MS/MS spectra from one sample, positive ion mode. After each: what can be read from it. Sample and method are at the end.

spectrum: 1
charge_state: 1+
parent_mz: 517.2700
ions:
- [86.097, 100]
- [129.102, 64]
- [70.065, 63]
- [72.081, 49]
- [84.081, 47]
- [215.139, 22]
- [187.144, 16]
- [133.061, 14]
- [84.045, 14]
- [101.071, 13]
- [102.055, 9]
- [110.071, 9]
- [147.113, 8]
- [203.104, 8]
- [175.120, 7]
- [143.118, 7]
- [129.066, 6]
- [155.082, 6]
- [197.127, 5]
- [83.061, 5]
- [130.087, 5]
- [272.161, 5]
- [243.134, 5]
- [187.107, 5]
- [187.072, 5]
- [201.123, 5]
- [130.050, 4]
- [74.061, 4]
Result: Small ions: 155.082 C7H11N2O2+, 147.113 C6H15N2O2+, 143.118 C7H15N2O+, 130.087 C6H12NO2+, 129.066 C5H9N2O2+, 110.071 C5H8N3+, 102.055 C4H8NO2+, 101.071 C4H9N2O+, 86.097 C5H12N+, 84.081 C5H10N+, 84.045 C4H6NO+, 83.061 C4H7N2+, 72.081 C4H10N+, 70.065 C4H8N+. Possible markers: 86.097 (leucine or isoleucine immonium), 84.081 (lysine or pipecolate immonium), 70.065 (proline immonium). Tentative formulas, best first: C31H37N2O5+ (94% of fragment height). RT = 47 s

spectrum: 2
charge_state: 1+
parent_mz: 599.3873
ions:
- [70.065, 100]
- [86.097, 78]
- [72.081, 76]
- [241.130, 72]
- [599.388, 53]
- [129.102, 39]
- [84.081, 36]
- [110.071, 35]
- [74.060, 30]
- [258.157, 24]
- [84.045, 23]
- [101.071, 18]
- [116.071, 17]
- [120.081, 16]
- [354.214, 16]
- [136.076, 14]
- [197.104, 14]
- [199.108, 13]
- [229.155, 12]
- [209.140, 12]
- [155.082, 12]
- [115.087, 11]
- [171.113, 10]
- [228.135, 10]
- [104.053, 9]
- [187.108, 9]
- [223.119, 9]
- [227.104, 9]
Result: Likely formula C27H50N8O7 ([M+H]+, ion C27H51N8O7+). Class: Polypeptides. RT = 150 s.
Fragment ions: 70.065 C4H8N+; 72.081 C4H10N+; 74.060 C3H8NO+; 84.045 C4H6NO+; 84.081 C5H10N+; 86.097 C5H12N+; 101.071 C4H9N2O+; 110.071 C5H8N3+; 115.087 C5H11N2O+; 116.071 C5H10NO2+; 120.081 C8H10N+; 136.076 C8H10NO+; 155.082 C7H11N2O2+; 171.113 C8H15N2O2+; 187.108 C8H15N2O3+; 197.104 C8H13N4O2+; 199.108 C9H15N2O3+; 209.140 C10H17N4O+; 223.119 C10H15N4O2+; 227.104 C11H11N6+; 228.135 C10H18N3O3+; 229.155 C11H21N2O3+; 241.130 C10H17N4O3+; 354.214 C16H28N5O4+; 599.388 C27H51N8O7+ precursor

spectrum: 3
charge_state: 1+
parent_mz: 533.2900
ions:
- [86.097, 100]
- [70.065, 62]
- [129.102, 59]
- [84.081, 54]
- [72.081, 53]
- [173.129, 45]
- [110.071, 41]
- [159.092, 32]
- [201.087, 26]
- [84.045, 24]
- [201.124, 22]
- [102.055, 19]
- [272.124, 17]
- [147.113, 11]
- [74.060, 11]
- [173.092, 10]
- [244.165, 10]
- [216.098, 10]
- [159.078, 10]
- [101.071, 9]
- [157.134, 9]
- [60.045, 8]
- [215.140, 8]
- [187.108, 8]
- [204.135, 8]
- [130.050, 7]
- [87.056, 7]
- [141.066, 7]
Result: Small ions: 173.129 C8H17N2O2+, 173.092 C7H13N2O3+, 159.092 C10H11N2+, 157.134 C8H17N2O+, 147.113 C6H15N2O2+, 141.066 C6H9N2O2+, 130.050 C5H8NO3+, 110.071 C5H8N3+, 102.055 C4H8NO2+, 101.071 C4H9N2O+, 87.056 C3H7N2O+, 86.097 C5H12N+, 84.081 C5H10N+, 84.045 C4H6NO+, 74.060 C3H8NO+, 72.081 C4H10N+, 70.065 C4H8N+, 60.045 C2H6NO+. Possible markers: 159.092 (tryptophan immonium), 110.071 (histidine immonium), 86.097 (leucine or isoleucine immonium). RT = 46 s

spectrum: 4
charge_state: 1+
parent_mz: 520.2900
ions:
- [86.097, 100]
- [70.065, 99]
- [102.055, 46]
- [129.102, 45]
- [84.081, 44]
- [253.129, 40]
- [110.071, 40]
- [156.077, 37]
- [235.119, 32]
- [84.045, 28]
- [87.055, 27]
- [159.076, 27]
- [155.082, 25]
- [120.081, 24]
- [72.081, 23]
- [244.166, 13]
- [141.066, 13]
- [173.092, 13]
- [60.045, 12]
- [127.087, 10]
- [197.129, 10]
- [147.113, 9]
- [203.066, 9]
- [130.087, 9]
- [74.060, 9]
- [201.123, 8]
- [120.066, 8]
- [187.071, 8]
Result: Small ions: 173.092 C7H13N2O3+, 159.076 C6H11N2O3+, 156.077 C6H10N3O2+, 155.082 C7H11N2O2+, 147.113 C6H15N2O2+, 141.066 C6H9N2O2+, 130.087 C6H12NO2+, 127.087 C6H11N2O+, 120.081 C8H10N+, 120.066 C4H10NO3+, 110.071 C5H8N3+, 102.055 C4H8NO2+, 87.055 C3H7N2O+, 86.097 C5H12N+, 84.081 C5H10N+, 84.045 C4H6NO+, 74.060 C3H8NO+, 72.081 C4H10N+, 70.065 C4H8N+, 60.045 C2H6NO+. Possible markers: 120.081 (phenylalanine immonium), 110.071 (histidine immonium), 86.097 (leucine or isoleucine immonium). RT = 48 s

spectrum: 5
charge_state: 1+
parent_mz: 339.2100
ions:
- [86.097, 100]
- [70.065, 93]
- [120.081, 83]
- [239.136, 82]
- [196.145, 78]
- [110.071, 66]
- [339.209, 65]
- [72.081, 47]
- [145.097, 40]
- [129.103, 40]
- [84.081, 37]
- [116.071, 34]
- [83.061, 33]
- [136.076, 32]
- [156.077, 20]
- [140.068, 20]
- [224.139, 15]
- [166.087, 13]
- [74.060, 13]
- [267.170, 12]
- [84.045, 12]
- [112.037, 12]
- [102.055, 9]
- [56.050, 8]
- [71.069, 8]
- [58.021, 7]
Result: Small ions: 166.087 C9H12NO2+, 156.077 C6H10N3O2+, 145.097 C6H13N2O2+, 136.076 C8H10NO+, 120.081 C8H10N+, 116.071 C5H10NO2+, 110.071 C5H8N3+, 102.055 C4H8NO2+, 86.097 C5H12N+, 84.081 C5H10N+, 84.045 C4H6NO+, 83.061 C4H7N2+, 74.060 C3H8NO+, 72.081 C4H10N+, 70.065 C4H8N+, 56.050 C3H6N+. Possible markers: 136.076 (tyrosine immonium), 120.081 (phenylalanine immonium), 110.071 (histidine immonium). Tentative formulas, best first: C18H31N2O2S+ (73% of fragment height). RT = 85 s

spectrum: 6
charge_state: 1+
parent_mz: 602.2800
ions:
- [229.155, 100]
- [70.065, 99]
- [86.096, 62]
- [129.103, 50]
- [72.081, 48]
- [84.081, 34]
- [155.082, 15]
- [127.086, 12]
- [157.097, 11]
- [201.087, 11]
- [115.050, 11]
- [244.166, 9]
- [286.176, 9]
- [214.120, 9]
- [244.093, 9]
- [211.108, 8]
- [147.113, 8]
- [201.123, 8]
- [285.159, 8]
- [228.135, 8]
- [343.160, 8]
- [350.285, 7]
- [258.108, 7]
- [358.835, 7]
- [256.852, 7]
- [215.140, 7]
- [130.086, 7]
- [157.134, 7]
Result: Likely formula C24H39N7O11 ([M+H]+, ion C24H40N7O11+). A better scan would help confirm this. RT = 110 s.
Fragment ions: 70.065 C4H8N+; 72.081 C4H10N+; 84.081 C5H10N+; 86.096 C5H12N+; 115.050 C4H7N2O2+; 127.086 C6H11N2O+; 130.086 C6H12NO2+; 147.113 C6H15N2O2+; 155.082 C7H11N2O2+; 157.097 C7H13N2O2+; 157.134 C8H17N2O+; 201.087 C8H13N2O4+; 201.123 C9H17N2O3+; 211.108 C10H15N2O3+; 215.140 C10H19N2O3+; 228.135 C10H18N3O3+; 229.155 C11H21N2O3+; 244.093 C9H14N3O5+; 244.166 C11H22N3O3+; 258.108 C10H16N3O5+; 286.176 C13H24N3O4+; 343.160 C13H27O10+

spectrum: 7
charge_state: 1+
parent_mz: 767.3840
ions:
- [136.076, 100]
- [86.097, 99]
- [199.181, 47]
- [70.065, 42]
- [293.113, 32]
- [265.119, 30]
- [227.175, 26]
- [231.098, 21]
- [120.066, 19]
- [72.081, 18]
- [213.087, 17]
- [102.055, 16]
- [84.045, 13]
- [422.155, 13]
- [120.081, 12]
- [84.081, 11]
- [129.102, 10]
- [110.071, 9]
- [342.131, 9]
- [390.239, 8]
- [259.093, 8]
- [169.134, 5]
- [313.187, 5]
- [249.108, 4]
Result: Small ions: 169.134 C9H17N2O+, 136.076 C8H10NO+, 120.081 C8H10N+, 120.066 C4H10NO3+, 110.071 C5H8N3+, 102.055 C4H8NO2+, 86.097 C5H12N+, 84.081 C5H10N+, 84.045 C4H6NO+, 72.081 C4H10N+, 70.065 C4H8N+. Possible markers: 136.076 (tyrosine immonium), 86.097 (leucine or isoleucine immonium), 70.065 (proline immonium). RT = 153 s

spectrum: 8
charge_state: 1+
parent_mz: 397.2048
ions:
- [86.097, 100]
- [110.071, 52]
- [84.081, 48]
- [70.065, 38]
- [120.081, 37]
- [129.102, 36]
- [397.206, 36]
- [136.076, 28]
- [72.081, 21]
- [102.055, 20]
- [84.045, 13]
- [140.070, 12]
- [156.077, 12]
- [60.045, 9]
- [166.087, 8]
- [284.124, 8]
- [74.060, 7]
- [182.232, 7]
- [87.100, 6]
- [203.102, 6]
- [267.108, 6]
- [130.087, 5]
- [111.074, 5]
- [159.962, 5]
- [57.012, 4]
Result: Likely formula C16H30N4O6 ([M+Na]+, ion C16H30N4NaO6+). This ion alone may not settle the call. RT = 96 s.
Fragment ions: 60.045 C2H6NO+; 70.065 C4H8N+; 72.081 C4H10N+; 74.060 C3H8NO+; 84.045 C4H6NO+; 84.081 C5H10N+; 86.097 C5H12N+; 102.055 C4H8NO2+; 110.071 C5H8N3+; 120.081 C8H10N+; 130.087 C6H12NO2+; 136.076 C8H10NO+; 140.070 C7H10NO2+; 156.077 C6H10N3O2+; 166.087 C9H12NO2+; 203.102 C8H15N2O4+; 284.124 C12H18N3O5+; 397.206 C16H30N4NaO6+ precursor

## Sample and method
Organism: Mus musculus
MS platform: Q Exactive
Extract: methanol-water (1:1)
Method: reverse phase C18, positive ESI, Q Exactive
Material: duodenum
Data set: ABX 3D Mouse Plates 1-16
Repository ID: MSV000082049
